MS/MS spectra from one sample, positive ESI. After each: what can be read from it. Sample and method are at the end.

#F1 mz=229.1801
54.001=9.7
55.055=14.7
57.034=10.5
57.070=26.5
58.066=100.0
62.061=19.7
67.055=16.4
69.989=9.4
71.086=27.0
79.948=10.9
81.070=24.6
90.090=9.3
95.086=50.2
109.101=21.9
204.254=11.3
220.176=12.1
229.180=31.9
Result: Tentative composition C13H25O3+. (p = 0.70). Elutes at 270 s.
Peaks: 55.055 C4H7+ loss of C9H18O3; 57.034 C3H5O+ loss of C10H20O2; 57.070 C4H9+ loss of C9H16O3; 67.055 C5H7+ loss of C8H18O3; 71.086 C5H11+ loss of C8H14O3; 81.070 C6H9+ loss of C7H16O3; 95.086 C7H11+ loss of C6H14O3; 109.101 C8H13+ loss of C5H12O3; 229.180 precursor

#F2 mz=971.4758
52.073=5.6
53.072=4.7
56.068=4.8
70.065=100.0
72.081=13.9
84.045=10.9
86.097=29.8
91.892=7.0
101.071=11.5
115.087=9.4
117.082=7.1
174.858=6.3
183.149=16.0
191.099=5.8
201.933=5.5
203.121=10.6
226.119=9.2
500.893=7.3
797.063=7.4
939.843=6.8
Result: Small ions: 115.087 C5H11N2O+, 101.071 C4H9N2O+, 86.097 C5H12N+, 84.045 C4H6NO+, 72.081 C4H10N+, 70.065 C4H8N+. Elutes at 275 s.

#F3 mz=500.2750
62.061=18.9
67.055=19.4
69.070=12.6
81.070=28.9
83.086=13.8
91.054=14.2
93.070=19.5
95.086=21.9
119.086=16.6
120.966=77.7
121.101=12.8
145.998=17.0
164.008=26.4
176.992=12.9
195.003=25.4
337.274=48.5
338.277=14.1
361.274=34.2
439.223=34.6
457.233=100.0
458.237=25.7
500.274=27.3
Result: Probably LPE 18:2, C23H44NO7P, as [M+Na]+. This scan alone may not settle the call. (p = 0.85). Elutes at 294 s.
Peaks: 62.061 C2H8NO+; 67.055 C5H7+; 69.070 C5H9+; 81.070 C6H9+; 83.086 C6H11+; 91.054 C7H7+; 93.070 C7H9+; 95.086 C7H11+; 119.086 C9H11+; 121.101 C9H13+; 145.998 C2H6NNaO3P+; 164.008 C2H8NNaO4P+; 176.992 C3H7NaO5P+; 195.003 C3H9NaO6P+; 337.274 C21H37O3+ loss of C2H7NNaO4P; 439.223 C21H37NaO6P+ loss of C2H7NO; 457.233 C21H39NaO7P+ loss of C2H5N; 500.274 precursor

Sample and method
Organism or sample type: Homo sapiens
MS platform: Q Exactive
Study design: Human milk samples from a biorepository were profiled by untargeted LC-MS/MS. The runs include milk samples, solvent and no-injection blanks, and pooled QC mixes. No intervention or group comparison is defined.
Material: human milk
MassIVE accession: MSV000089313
